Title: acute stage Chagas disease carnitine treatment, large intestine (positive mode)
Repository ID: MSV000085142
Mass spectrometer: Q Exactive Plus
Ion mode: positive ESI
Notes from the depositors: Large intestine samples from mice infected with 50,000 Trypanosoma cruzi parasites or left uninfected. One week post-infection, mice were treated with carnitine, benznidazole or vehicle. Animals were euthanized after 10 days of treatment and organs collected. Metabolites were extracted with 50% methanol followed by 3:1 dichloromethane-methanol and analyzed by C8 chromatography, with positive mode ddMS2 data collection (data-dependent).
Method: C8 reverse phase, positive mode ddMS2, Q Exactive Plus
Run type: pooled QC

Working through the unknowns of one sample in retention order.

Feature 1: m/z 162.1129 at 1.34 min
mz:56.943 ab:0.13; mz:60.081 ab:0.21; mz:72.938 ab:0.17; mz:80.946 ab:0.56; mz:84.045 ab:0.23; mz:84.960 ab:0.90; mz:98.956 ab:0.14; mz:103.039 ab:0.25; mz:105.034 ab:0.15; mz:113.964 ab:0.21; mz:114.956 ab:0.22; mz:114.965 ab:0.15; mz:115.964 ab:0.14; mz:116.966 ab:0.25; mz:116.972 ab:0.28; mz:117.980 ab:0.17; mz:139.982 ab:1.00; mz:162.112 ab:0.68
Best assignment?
Best ion formula, uncertain: C7H16NO3+. Much of the strong signal is not assigned to this ion.

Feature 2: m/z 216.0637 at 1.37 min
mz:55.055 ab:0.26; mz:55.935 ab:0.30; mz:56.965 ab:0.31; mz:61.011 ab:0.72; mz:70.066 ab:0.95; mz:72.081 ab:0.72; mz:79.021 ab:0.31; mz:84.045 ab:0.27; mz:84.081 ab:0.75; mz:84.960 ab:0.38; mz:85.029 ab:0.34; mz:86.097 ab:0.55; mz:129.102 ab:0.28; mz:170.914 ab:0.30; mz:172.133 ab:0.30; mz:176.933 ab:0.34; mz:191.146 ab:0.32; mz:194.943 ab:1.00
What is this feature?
Best ion formula, uncertain: C5H15NO6P+. The call may need more than this one scan. Much of the strong signal is not assigned to this ion.

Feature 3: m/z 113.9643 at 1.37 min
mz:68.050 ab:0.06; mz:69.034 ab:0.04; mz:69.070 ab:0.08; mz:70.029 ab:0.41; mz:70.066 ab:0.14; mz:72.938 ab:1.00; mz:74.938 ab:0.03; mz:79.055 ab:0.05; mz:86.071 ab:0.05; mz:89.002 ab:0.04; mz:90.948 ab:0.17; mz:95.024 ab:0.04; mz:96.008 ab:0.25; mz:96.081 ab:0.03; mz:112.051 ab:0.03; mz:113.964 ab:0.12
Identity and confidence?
Unassigned.
